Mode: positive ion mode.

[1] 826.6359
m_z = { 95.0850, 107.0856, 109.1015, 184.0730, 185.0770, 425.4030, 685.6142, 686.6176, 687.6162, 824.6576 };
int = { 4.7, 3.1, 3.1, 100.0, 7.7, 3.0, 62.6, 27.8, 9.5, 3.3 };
annotation = ["C7H11+", "", "", "C5H15NO4P+", "", "", "C45H81O4+", "", "", ""]
Call: Tentative composition C47H89NO8P+. (p = 0.89). tR 10.0 min.

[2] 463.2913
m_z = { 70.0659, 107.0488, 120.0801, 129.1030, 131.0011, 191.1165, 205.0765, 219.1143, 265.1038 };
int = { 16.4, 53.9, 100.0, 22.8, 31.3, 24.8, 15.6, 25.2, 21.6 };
annotation = ["C4H8N+", "C7H7O+", "C8H10N+", "C6H13N2O+", "", "", "C14H9N2+", "", ""]
Call: Likely formula C24H38N4O5 ([M+H]+, ion C24H39N4O5+). This scan alone may not settle the call. (p = 0.87). tR 4.5 min.
Candidates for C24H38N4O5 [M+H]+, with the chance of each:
  CC(C)CC(NC(=O)C(CC(C)C)NC(=O)C(Cc1ccccc1)NC(=O)C(C)N)C(=O)O (in silico): 0.07
  CCC(C)C(NC(=O)C(CC(C)C)NC(=O)C(Cc1ccccc1)NC(=O)C(C)N)C(=O)O (in silico): 0.03
  other: 0.90

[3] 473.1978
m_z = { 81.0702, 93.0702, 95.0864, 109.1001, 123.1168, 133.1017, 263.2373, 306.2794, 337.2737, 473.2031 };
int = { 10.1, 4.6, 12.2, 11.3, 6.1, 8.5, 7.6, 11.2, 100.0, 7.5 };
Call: Small ions: 123.1168 C9H15+, 81.0702 C6H9+. No confident formula. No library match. tR 6.7 min.

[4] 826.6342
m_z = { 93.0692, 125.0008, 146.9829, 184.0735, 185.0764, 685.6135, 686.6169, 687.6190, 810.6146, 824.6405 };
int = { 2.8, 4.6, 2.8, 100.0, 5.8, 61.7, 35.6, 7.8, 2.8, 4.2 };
annotation = ["", "", "", "C5H15NO4P+", "", "C45H81O4+", "", "", "", ""]
Call: Tentative composition C47H89NO8P+. Likely class: Glycerophospholipids. (p = 0.89). tR 9.5 min.

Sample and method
Source given for the study: food metagenome
Acquired on: maXis
Extract: ethanol
Material: food and beverage
Method: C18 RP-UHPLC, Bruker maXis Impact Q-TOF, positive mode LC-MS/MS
Dataset: Global Foodomics dataset 3500
